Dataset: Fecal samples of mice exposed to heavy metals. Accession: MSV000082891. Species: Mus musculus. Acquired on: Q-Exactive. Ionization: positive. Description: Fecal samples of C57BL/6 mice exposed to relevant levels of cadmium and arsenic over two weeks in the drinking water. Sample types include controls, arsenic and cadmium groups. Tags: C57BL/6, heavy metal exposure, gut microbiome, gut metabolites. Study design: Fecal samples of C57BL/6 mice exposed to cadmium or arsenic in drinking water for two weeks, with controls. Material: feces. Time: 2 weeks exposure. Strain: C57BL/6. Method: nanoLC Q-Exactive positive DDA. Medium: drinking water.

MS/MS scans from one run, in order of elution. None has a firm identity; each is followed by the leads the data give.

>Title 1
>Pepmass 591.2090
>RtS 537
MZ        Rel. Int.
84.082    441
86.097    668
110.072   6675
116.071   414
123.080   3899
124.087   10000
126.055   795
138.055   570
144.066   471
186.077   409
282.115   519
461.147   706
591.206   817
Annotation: Fragments with one fitting formula: 124.087 C6H10N3+, 110.072 C5H8N3+, 86.097 C5H12N+.

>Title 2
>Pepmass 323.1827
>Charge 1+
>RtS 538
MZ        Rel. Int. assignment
58.066    694       C3H8N+
60.056    10000
84.081    507       C5H10N+
101.108   407       C5H13N2+
116.071   838       C5H10NO2+
127.087   6123      C6H11N2O+ (loss of C8H12N4O2)
219.077   604       C11H11N2O3+ (loss of C3H12N4)
238.155   580       C12H20N3O2+ (loss of C2H3N3O)
264.135   3040      C13H18N3O3+ (loss of CH5N3)
Annotation: Best ion formula, uncertain: C14H23N6O3+.

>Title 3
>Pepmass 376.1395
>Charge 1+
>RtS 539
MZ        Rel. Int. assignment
56.050    1870      C3H6N+
61.012    461
70.066    3450      C4H8N+
72.082    890       C4H10N+
84.045    660       C4H6NO+
84.082    2314      C5H10N+
86.097    1125      C5H12N+
104.053   9429
110.072   870
114.067   1587
116.071   10000     C5H10NO2+
120.081   820       C8H10N+
130.050   777       C5H8NO3+
130.087   1063      C6H12NO2+
136.076   1832      C8H10NO+
149.060   472       C9H9O2+
156.077   482
165.055   9297      C9H9O3+
182.082   3228      C9H12NO3+ (loss of C10H10O4)
195.066   5537      C10H11O4+ (loss of C9H11NO3)
247.111   800
261.091   2598      C18H13O2+ (loss of CH9NO5)
Annotation: C19H22NO7+; most likely C19H21NO7 as [M+H]+. No structure assigned.

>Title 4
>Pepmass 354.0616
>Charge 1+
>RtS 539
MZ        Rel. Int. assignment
55.055    416       C4H7+
70.066    900       C4H8N+
72.082    10000     C4H10N+
84.081    1405      C5H10N+
86.097    507       C5H12N+
105.978   859       C2H4NS2+
116.071   616       C5H10NO2+
118.087   8921      C5H12NO2+
128.071   1494      C6H10NO2+
130.087   439       C6H12NO2+
137.950   417
163.966   1333
178.033   1312      C9H8NOS+ (loss of C2H12N2O3S2)
180.993   3115
192.088   534       C8H18NS2+ (loss of C3H2N2O4S)
208.988   5234      C5H9N2OS3+ (loss of C6H11NO3)
219.956   639       C6H6NO2S3+ (loss of C5H14N2O2)
236.983   2021      C6H9N2O2S3+ (loss of C5H11NO2)
238.094   519       C9H20NO2S2+ (loss of C2N2O2S)
308.071   574
Annotation: Best ion formula, uncertain: C11H20N3O4S3+.
Chance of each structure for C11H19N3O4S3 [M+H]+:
- CC(C)C(NC(=O)C1CSSSCC(N)C(=O)N1)C(=O)O (in silico): 0.13
- something else: 0.87

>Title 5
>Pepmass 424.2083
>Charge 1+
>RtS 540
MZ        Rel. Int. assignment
70.066    1080      C4H8N+
84.045    419       C4H6NO+
84.082    713       C5H10N+
86.097    1316      C5H12N+
102.056   743       C4H8NO2+
116.071   533       C5H10NO2+
123.056   2064      C6H7N2O+
132.102   521       C6H14NO2+
136.076   10000     C8H10NO+
197.129   1158      C10H17N2O2+
202.087   1168      C12H12NO2+
243.134   1482      C11H19N2O4+ (loss of C9H11NO3)
265.119   3643      C13H17N2O4+ (loss of C7H13NO3)
293.114   406       C14H17N2O5+ (loss of C6H13NO2)
Annotation: [M+H]+ of C20H29N3O7; a weak lead is Tyr-Ile-Glu, CCC(C)C(NC(=O)C(N)Cc1ccc(O)cc1)C(=O)NC(CCC(=O)O)C(=O)O or something close to it.

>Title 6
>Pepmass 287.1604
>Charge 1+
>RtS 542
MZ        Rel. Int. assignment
61.041    540
69.071    514       C5H9+
70.066    1904      C4H8N+
72.082    623       C4H10N+
84.045    594       C4H6NO+
84.082    2922      C5H10N+
85.040    10000     C3H5N2O+
86.097    941       C5H12N+
110.072   632
112.087   577
114.067   1888
116.071   1087      C5H10NO2+ (loss of C8H13NO3)
130.087   687       C6H12NO2+ (loss of C7H11NO3)
139.112   545       C9H15O+ (loss of C4H8N2O4)
163.112   550       C11H15O+ (loss of C2H8N2O4)
174.088   604
185.118   779       C10H17O3+ (loss of C3H6N2O2)
208.134   584       C12H18NO2+ (loss of CH5NO3)
209.117   880
251.140   2134      C13H19N2O3+ (loss of 2 H2O)
269.150   1425      C13H21N2O4+ (loss of H2O)
287.162   3435      C13H23N2O5+ (precursor)
Annotation: Best ion formula, uncertain: C13H23N2O5+. This scan alone may not settle the call.

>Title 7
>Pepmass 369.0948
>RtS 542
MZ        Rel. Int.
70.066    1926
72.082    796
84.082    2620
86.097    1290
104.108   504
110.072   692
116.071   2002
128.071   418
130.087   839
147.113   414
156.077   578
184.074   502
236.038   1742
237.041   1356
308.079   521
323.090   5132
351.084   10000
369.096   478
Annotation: Precursor loses H2O to 351.084, CH2O2 to 323.090. Fragments with one fitting formula: 156.077 C6H10N3O2+, 116.071 C5H10NO2+, 110.072 C5H8N3+, 104.108 C5H14NO+, 86.097 C5H12N+, 84.082 C5H10N+, 72.082 C4H10N+, 70.066 C4H8N+.

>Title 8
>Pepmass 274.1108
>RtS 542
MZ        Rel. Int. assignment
70.066    3464      C4H8N+
84.081    6113      C5H10N+ (loss of C7H10O4S)
85.029    3401      C4H5O2+ (loss of C8H15NO2S)
105.070   2028      C8H9+ (loss of C4H11NO4S)
112.076   3933      C6H10NO+ (loss of C6H10O3S)
116.071   2224      C5H10NO2+ (loss of C7H10O2S)
119.050   2996      C8H7O+ (loss of C4H13NO3S)
130.087   4958      C6H12NO2+ (loss of C6H8O2S)
133.065   3589      C9H9O+ (loss of C3H11NO3S)
140.071   4905      C7H10NO2+ (loss of C5H10O2S)
145.032   3228      C6H9O2S+ (loss of C6H11NO2)
151.021   5913
151.076   2812      C9H11O2+ (loss of C3H9NO2S)
161.060   3191      C10H9O2+ (loss of C2H11NO2S)
169.032   4543      C8H9O2S+ (loss of C4H11NO2)
179.071   9043      C10H11O3+ (loss of C2H9NOS)
197.082   2739      C10H13O4+ (loss of C2H7NS)
211.043   2991      C10H11O3S+ (loss of C2H9NO)
229.053   3320      C10H13O4S+ (loss of C2H7N)
256.192   2507
257.085   10000     C12H17O4S+ (loss of NH3)
257.127   2236
Annotation: Best ion formula, uncertain: C12H20NO4S+. This scan alone may not settle the call.

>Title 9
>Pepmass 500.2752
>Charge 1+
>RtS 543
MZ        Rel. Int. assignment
70.066    2627      C4H8N+
72.082    7031      C4H10N+
84.082    1520      C5H10N+
86.097    1223      C5H12N+
89.060    1368
110.072   1425      C5H8N3+
116.071   1360      C5H10NO2+
130.087   504       C6H12NO2+
133.086   656
136.076   565       C8H10NO+
146.060   648       C9H8NO+
156.077   2092      C6H10N3O2+
173.093   1429      C7H13N2O3+
269.129   570       C16H17N2O2+
355.119   462       C20H19O6+ (loss of C7H19N3)
357.145   1412      C19H21N2O5+ (loss of C8H17NO)
411.193   2163      C23H27N2O5+ (loss of C4H11NO)
412.177   1848      C23H26NO6+ (loss of C4H12N2)
429.203   1448      C23H29N2O6+ (loss of C4H9N)
482.269   856       C27H36N3O5+ (loss of H2O)
483.251   6782      C27H35N2O6+ (loss of NH3)
500.279   10000     C27H38N3O6+ (precursor)
Annotation: Best ion formula, uncertain: C27H38N3O6+.

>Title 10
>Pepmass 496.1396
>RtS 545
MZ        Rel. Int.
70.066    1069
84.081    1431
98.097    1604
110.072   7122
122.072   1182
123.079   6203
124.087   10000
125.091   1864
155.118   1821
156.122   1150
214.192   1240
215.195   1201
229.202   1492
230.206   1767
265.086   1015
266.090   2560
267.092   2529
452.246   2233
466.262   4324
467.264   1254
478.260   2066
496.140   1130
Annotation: Fragments with one fitting formula: 124.087 C6H10N3+, 122.072 C6H8N3+, 110.072 C5H8N3+, 98.097 C6H12N+, 84.081 C5H10N+, 70.066 C4H8N+.

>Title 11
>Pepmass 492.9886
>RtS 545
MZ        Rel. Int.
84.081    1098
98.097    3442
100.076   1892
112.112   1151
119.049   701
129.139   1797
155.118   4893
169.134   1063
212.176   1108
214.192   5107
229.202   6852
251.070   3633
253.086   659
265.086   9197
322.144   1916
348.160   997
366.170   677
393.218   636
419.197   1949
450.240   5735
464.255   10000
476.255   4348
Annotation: Fragments with one fitting formula: 129.139 C7H17N2+, 112.112 C7H14N+, 100.076 C5H10NO+, 98.097 C6H12N+, 84.081 C5H10N+.

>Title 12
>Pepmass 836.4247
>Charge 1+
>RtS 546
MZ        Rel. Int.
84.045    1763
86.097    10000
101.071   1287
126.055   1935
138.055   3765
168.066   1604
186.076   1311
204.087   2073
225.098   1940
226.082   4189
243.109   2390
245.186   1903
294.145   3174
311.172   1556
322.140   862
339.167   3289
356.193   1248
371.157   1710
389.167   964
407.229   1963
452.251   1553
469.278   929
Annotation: Fragments with one fitting formula: 101.071 C4H9N2O+, 86.097 C5H12N+, 84.045 C4H6NO+.

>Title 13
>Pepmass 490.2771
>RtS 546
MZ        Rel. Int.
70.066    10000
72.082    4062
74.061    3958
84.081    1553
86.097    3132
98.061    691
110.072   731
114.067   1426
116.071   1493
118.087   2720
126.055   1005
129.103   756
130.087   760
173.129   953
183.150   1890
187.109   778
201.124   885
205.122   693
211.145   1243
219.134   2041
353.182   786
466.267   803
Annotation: Fragments with one fitting formula: 118.087 C5H12NO2+, 116.071 C5H10NO2+, 114.067 C4H8N3O+, 110.072 C5H8N3+, 98.061 C5H8NO+, 86.097 C5H12N+, 84.081 C5H10N+, 74.061 C3H8NO+, 72.082 C4H10N+, 70.066 C4H8N+. Tentative formulas, best first: C22H40N3O9+ (score 0.14, explains 97%).

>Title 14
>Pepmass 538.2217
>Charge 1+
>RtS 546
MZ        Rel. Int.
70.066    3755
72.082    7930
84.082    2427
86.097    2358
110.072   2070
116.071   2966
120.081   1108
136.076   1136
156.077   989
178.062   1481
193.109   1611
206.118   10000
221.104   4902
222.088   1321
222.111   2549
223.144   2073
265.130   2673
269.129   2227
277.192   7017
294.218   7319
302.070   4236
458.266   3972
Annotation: Precursor loses SO3 to 458.266. Fragments with one fitting formula: 156.077 C6H10N3O2+, 120.081 C8H10N+, 116.071 C5H10NO2+, 110.072 C5H8N3+, 86.097 C5H12N+, 84.082 C5H10N+, 72.082 C4H10N+, 70.066 C4H8N+.

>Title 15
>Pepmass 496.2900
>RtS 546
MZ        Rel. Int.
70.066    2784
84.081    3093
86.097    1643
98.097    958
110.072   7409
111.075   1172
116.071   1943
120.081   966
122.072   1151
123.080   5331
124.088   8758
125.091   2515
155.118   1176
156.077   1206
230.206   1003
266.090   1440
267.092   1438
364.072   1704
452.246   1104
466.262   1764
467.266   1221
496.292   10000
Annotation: Fragments with one fitting formula: 156.077 C6H10N3O2+, 122.072 C6H8N3+, 120.081 C8H10N+, 116.071 C5H10NO2+, 110.072 C5H8N3+, 98.097 C6H12N+, 86.097 C5H12N+, 84.081 C5H10N+, 70.066 C4H8N+.

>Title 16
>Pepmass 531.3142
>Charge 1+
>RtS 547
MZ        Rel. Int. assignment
70.066    9468      C4H8N+
71.069    1195
72.082    1032      C4H10N+
74.061    2017      C3H8NO+
84.082    1809      C5H10N+
86.097    6553      C5H12N+
87.056    1113      C3H7N2O+
110.072   1101      C5H8N3+
116.071   1685      C5H10NO2+
132.102   1169      C6H14NO2+
145.098   2781      C6H13N2O2+
155.118   1114      C8H15N2O+
173.093   5337      C7H13N2O3+
183.114   1533      C9H15N2O2+
183.150   1825      C10H19N2O+
200.140   10000     C9H18N3O2+
211.145   1003      C11H19N2O2+
224.104   1260      C10H14N3O3+
228.135   3496      C10H18N3O3+
271.111   1207      C18H13N3+•
311.172   1833
400.188   2133      C18H28N2O8+•
Annotation: Best ion formula, uncertain: C23H43N6O8+. Another ion of the same compound would help confirm this.

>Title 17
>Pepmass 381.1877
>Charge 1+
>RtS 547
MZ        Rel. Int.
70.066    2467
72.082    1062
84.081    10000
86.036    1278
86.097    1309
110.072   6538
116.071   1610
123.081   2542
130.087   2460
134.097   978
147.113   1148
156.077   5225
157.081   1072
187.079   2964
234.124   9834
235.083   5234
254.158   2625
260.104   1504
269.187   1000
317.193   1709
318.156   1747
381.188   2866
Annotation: Fragments with one fitting formula: 156.077 C6H10N3O2+, 147.113 C6H15N2O2+, 134.097 C9H12N+, 116.071 C5H10NO2+, 110.072 C5H8N3+, 86.097 C5H12N+, 84.081 C5H10N+, 72.082 C4H10N+, 70.066 C4H8N+. Tentative formulas, best first: C16H25N6O5+ (score 0.18, explains 92%).

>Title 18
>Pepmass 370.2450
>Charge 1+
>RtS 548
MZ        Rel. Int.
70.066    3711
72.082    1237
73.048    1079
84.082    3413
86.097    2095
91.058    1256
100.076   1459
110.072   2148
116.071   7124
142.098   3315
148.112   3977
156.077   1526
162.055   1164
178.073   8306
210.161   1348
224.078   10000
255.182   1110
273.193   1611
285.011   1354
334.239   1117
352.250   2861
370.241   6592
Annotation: Fragments with one fitting formula: 156.077 C6H10N3O2+, 148.112 C10H14N+, 142.098 C6H12N3O+, 116.071 C5H10NO2+, 110.072 C5H8N3+, 100.076 C5H10NO+, 86.097 C5H12N+, 84.082 C5H10N+, 72.082 C4H10N+, 70.066 C4H8N+.

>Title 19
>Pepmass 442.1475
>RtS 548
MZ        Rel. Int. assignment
72.081    4358      C4H10N+
107.049   428       C7H7O+
205.134   1584
206.117   10000     C10H14N4O+•
220.133   1171      C11H16N4O+•
223.144   638
276.207   1439
277.191   1097
294.217   1068
295.093   4016      C13H15N2O6+ (loss of C6H5N5)
425.243   1259
Annotation: [M+H]+ of C19H19N7O6; a weak lead is folic acid, Nc1nc(=O)c2nc(CNc3ccc(C(=O)NC(CCC(=O)O)C(=O)O)cc3)cnc2[nH]1 or something close to it.
Chance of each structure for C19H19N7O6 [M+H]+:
- folic acid, Nc1nc(=O)c2nc(CNc3ccc(C(=O)NC(CCC(=O)O)C(=O)O)cc3)cnc2[nH]1: 0.26
- Nc1nc2ncc(CNc3ccc(C(=O)C(CC(N)C(=O)O)C(=O)O)cc3)nc2c(=O)[nH]1: 0.05
- something else: 0.69

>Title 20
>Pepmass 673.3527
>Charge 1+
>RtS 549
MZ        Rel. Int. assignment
70.066    1774      C4H8N+
72.082    2715      C4H10N+
86.097    4519      C5H12N+
87.056    1471      C3H7N2O+
88.040    1164      C3H6NO2+
110.072   1272      C5H8N3+
116.071   1042      C5H10NO2+
122.072   1725      C6H8N3+
155.118   1031      C8H15N2O+
183.113   1865      C9H15N2O2+
186.124   2791      C8H16N3O2+
200.140   10000     C9H18N3O2+
211.108   2051      C10H15N2O3+
214.119   2133      C9H16N3O3+
228.135   6143      C10H18N3O3+
230.078   5513      C8H12N3O5+
254.187   909       C13H24N3O2+
284.125   1378      C12H18N3O5+
325.151   903
329.146   1254
343.162   2260
353.147   1514
Annotation: Best ion formula, uncertain: C28H49N8O11+. Another ion of the same compound would help confirm this.

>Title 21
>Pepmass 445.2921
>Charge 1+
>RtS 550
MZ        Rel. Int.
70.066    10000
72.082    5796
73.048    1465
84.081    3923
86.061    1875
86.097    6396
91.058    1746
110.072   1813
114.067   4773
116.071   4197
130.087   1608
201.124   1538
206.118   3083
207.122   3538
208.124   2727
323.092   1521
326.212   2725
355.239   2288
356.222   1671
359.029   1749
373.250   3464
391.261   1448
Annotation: Precursor loses 3 H2O to 391.261. Fragments with one fitting formula: 116.071 C5H10NO2+, 114.067 C4H8N3O+, 110.072 C5H8N3+, 86.097 C5H12N+, 86.061 C4H8NO+, 84.081 C5H10N+, 72.082 C4H10N+, 70.066 C4H8N+.

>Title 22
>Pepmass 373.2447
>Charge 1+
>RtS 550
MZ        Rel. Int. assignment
60.082    795       C3H10N+
70.066    2144      C4H8N+
72.082    1223      C4H10N+
84.045    715       C4H6NO+
84.082    2751      C5H10N+
86.097    5479      C5H12N+
107.050   608       C7H7O+
110.072   916       C5H8N3+
116.071   1447      C5H10NO2+
120.081   586       C8H10N+
130.087   997       C6H12NO2+
132.102   1581      C6H14NO2+
134.072   662       C7H8N3+
136.076   792       C8H10NO+
143.118   624       C7H15N2O+
146.060   1169      C9H8NO+
180.077   10000     C8H10N3O2+ (loss of C9H23NO3)
192.066   1531      C10H10NO3+ (loss of C7H23N3O2)
196.145   1835      C10H18N3O+ (loss of C7H15NO4)
197.129   1696      C10H17N2O2+ (loss of C7H16N2O3)
214.156   654       C10H20N3O2+ (loss of C7H13NO3)
224.140   630       C11H18N3O2+ (loss of C6H15NO3)
Annotation: C17H33N4O5+; most likely C17H32N4O5 as [M+H]+. No structure assigned.
